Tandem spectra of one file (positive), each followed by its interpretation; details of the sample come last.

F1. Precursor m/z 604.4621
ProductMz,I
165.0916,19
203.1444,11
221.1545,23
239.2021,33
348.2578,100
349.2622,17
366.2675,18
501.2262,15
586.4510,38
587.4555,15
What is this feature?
[M+H]+ of C33H65NO6S; a weak lead is CCCCCC=CCCCCCCC(O)C(=O)NC(CS(=O)(=O)O)C(O)CCCCCCCCCCCCCCC or something close to it. Class: Fatty Acyls. Confidence 0.52. Retention 551 s.
Peaks:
  586.4510: C33H64NO5S+ (loss of H2O)
  366.2675: C18H40NO4S+
  348.2578: C18H38NO3S+
  221.1545: C14H21O2+
  165.0916: C10H13O2+
Possible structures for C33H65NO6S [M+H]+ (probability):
  CCCCCC=CCCCCCCC(O)C(=O)NC(CS(=O)(=O)O)C(O)CCCCCCCCCCCCCCC: 0.10
  CC(C)CCCCCCCCCCCCC(O)C(CS(=O)(=O)O)NC(=O)C(=O)CCCCCCCCCCC(C)C: 0.03
  something else: 0.87

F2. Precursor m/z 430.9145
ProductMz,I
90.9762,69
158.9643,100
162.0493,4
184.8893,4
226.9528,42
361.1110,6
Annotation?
Probably not a sample metabolite as such: salt cluster ion, C6H6O12Na7+. Confidence 0.84. Retention 682 s.

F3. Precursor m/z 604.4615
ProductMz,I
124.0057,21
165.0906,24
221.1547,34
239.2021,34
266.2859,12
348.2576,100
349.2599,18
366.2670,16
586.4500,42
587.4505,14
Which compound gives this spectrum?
[M+H]+ of C33H65NO6S; a weak lead is CCCCCC=CCCCCCCC(O)C(=O)NC(CS(=O)(=O)O)C(O)CCCCCCCCCCCCCCC or something close to it. Confidence 0.52. Retention 556 s.
Peaks:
  586.4500: C33H64NO5S+ (loss of H2O)
  366.2670: C18H40NO4S+
  348.2576: C18H38NO3S+
  266.2859: C18H36N+
  239.2021: C15H27O2+
  221.1547: C14H21O2+
  165.0906: C10H13O2+
  124.0057: C2H6NO3S+
Possible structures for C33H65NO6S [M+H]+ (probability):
  CCCCCC=CCCCCCCC(O)C(=O)NC(CS(=O)(=O)O)C(O)CCCCCCCCCCCCCCC: 0.10
  CC(C)CCCCCCCCCCCCC(O)C(CS(=O)(=O)O)NC(=O)C(=O)CCCCCCCCCCC(C)C: 0.03
  something else: 0.87

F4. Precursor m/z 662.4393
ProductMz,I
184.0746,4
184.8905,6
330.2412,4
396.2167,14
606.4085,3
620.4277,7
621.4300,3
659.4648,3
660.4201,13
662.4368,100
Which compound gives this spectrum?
A weak lead: PS O-28:2, C34H64NO9P, [M+H]+. Retention 569 s.

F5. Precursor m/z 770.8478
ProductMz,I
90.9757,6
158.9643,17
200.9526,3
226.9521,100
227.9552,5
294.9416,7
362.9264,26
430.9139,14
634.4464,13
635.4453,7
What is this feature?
Probably not a sample metabolite as such: salt cluster ion, C11H7O18F6Na10+. This scan alone may not settle the call. Confidence 0.68. Retention 699 s.

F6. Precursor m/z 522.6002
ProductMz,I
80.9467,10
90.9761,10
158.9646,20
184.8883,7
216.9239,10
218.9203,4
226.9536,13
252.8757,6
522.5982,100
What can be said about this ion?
Reads as inorganic or metal-containing ion. Confidence 0.80. Retention 681 s.

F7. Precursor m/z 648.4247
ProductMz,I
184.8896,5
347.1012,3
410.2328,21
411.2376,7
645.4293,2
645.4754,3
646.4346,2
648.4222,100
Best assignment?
Ranked ion formulas (unconfirmed): C33H63NO9P+ (score 0.12, explains 56%). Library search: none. Retention 569 s.

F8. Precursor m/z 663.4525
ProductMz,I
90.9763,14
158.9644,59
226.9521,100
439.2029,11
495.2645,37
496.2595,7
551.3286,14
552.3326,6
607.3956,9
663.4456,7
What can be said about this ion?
[M+H]+ of C42H63O4P; best candidate, uncertain: Tris(2,4-di-tert-butylphenyl)phosphate, CC(C)(C)c1ccc(OP(=O)(Oc2ccc(C(C)(C)C)cc2C(C)(C)C)Oc2ccc(C(C)(C)C)cc2C(C)(C)C)c(C(C)(C)C)c1. Much of the strong signal is not assigned to this ion. Retention 697 s.

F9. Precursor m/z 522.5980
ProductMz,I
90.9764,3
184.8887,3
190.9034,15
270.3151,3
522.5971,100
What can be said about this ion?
Tentative composition C36H76N+. Retention 634 s.

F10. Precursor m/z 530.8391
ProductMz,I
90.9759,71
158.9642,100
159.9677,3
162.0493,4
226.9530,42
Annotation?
Probably not a sample metabolite as such: salt cluster ion, C5H9O12Cl2Na7K+. Confidence 0.85. Retention 672 s.

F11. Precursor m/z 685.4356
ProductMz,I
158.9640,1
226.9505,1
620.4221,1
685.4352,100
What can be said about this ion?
The ion is C42H63NaO4P+. This ion alone may not settle the call. Retention 693 s.

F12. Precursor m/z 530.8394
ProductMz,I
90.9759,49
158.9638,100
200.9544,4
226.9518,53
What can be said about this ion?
Probably not a sample metabolite as such: salt cluster ion, C5H9O12Cl2Na7K+. Confidence 0.85. Retention 702 s.

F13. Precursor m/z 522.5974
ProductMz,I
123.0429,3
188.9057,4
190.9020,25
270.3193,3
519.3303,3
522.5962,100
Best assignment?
Tentative composition C36H76N+. Retention 627 s.

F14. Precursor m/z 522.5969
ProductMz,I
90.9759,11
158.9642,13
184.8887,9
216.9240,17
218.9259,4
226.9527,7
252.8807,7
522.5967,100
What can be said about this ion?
Reads as inorganic or metal-containing ion. Confidence 0.80. Retention 689 s.

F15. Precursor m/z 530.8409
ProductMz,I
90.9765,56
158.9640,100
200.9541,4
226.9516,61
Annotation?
Probably not a sample metabolite as such: salt cluster ion, C5H9O12Cl2Na7K+. Confidence 0.85. Retention 671 s.

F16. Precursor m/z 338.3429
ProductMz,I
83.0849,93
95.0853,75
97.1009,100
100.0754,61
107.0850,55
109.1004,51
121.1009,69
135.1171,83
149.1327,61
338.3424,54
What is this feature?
Likely formula C22H43NO ([M+H]+, ion C22H44NO+). Class: Fatty Acyls. Confidence 0.97. Retention 582 s.
Peaks:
  338.3424: C22H44NO+ precursor
  149.1327: C11H17+
  135.1171: C10H15+
  121.1009: C9H13+
  109.1004: C8H13+
  107.0850: C8H11+
  100.0754: C5H10NO+
  97.1009: C7H13+
  95.0853: C7H11+
  83.0849: C6H11+

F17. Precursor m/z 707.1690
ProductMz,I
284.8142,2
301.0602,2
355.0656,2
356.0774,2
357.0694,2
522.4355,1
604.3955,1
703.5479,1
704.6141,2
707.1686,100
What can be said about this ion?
Reads as siloxane background ion. This scan alone may not settle the call. Confidence 0.93. Retention 590 s.

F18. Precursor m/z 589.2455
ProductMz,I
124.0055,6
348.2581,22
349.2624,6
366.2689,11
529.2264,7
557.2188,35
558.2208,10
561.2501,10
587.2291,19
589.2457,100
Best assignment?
Mass differences fit CO to 561.2501, CH4O to 557.2188. No confident formula. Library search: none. Retention 607 s.

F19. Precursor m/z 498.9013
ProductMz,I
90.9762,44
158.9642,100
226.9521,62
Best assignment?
Probably not a sample metabolite as such: salt cluster ion, C7H3O10F6Na6+. Confidence 0.96. Retention 702 s.

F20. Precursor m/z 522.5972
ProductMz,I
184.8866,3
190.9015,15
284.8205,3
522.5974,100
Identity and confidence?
Tentative composition C36H76N+. Retention 623 s.

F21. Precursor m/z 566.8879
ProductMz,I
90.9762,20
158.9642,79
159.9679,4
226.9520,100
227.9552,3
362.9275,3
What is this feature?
Reads as inorganic or metal-containing ion. Confidence 0.80. Retention 688 s.

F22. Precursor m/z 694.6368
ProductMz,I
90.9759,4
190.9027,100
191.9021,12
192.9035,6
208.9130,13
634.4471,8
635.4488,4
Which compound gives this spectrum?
Reads as inorganic or metal-containing ion. Confidence 0.80. Retention 635 s.

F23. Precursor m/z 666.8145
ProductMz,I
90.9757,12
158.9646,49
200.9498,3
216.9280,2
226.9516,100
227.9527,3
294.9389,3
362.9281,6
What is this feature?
Reads as inorganic or metal-containing ion. Confidence 0.80. Retention 679 s.

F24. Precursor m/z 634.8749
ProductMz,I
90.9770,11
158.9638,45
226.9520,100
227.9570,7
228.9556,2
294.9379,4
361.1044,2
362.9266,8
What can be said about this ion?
Reads as inorganic or metal-containing ion. Confidence 0.80. Retention 690 s.

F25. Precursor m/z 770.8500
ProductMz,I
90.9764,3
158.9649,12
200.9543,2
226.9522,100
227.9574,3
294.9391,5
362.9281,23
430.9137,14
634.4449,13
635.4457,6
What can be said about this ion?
Probably not a sample metabolite as such: salt cluster ion, C11H7O18F6Na10+. This scan alone may not settle the call. Confidence 0.78. Retention 703 s.

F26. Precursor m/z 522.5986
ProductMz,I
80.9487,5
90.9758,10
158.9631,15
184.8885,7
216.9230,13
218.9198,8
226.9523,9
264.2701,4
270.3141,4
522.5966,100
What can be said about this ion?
Reads as inorganic or metal-containing ion. Confidence 0.80. Retention 676 s.

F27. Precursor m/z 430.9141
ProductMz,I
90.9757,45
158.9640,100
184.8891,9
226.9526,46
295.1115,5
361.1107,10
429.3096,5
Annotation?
Reads as inorganic or metal-containing ion. Confidence 0.80. Retention 671 s.

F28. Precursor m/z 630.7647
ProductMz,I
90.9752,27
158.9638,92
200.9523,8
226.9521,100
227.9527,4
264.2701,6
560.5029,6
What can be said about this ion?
Reads as inorganic or metal-containing ion. Confidence 0.80. Retention 678 s.

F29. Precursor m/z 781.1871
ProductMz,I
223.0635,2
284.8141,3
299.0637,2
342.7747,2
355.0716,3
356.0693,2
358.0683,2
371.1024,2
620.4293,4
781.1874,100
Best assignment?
Reads as siloxane background ion. This scan alone may not settle the call. Confidence 0.93. Retention 622 s.

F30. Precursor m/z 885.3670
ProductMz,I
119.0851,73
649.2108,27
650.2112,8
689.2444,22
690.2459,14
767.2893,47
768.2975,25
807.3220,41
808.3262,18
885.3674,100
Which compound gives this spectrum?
[M+H]+ of C53H58O8P2; best candidate, uncertain: CC(C)(c1ccccc1)c1ccc(OP2(=O)OCC3(CO2)COP(=O)(Oc2ccc(C(C)(C)c4ccccc4)cc2C(C)(C)c2ccccc2)OC3)c(C(C)(C)c2ccccc2)c1. Confidence 0.55. Retention 567 s.
Peaks:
  885.3674: C53H59O8P2+ precursor
  807.3220: C47H53O8P2+ (loss of C6H6)
  690.2459: C45H40O3P2+•
  119.0851: C9H11+
Possible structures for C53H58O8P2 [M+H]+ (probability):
  CC(C)(c1ccccc1)c1ccc(OP2(=O)OCC3(CO2)COP(=O)(Oc2ccc(C(C)(C)c4ccccc4)cc2C(C)(C)c2ccccc2)OC3)c(C(C)(C)c2ccccc2)c1: 0.55
  something else: 0.45

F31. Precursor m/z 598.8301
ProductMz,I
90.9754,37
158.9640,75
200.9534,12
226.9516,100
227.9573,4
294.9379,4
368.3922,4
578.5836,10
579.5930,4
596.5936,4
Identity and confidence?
Reads as inorganic or metal-containing ion. This scan alone may not settle the call. Confidence 0.76. Retention 675 s.

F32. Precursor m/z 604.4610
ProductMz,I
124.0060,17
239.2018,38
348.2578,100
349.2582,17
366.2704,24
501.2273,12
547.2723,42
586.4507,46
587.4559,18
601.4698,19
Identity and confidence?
Mass differences fit H2O to 586.4507. No confident formula. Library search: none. Retention 561 s.

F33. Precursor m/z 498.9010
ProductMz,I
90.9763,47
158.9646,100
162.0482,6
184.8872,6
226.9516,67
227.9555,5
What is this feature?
Probably not a sample metabolite as such: salt cluster ion, C7H3O10F6Na6+. Confidence 0.96. Retention 677 s.

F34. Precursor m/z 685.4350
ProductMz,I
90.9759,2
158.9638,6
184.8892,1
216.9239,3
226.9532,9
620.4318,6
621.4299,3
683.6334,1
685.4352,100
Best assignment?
The ion is C42H63NaO4P+. This ion alone may not settle the call. Retention 692 s.

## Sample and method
Organism or sample type: Kyphosus vaigiensis
Instrument: maXis
Preparation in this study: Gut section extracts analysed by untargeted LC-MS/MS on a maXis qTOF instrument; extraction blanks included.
Material: gut (foregut or midgut)
Treatment: Sargassum diet
Setting: farmed
Study: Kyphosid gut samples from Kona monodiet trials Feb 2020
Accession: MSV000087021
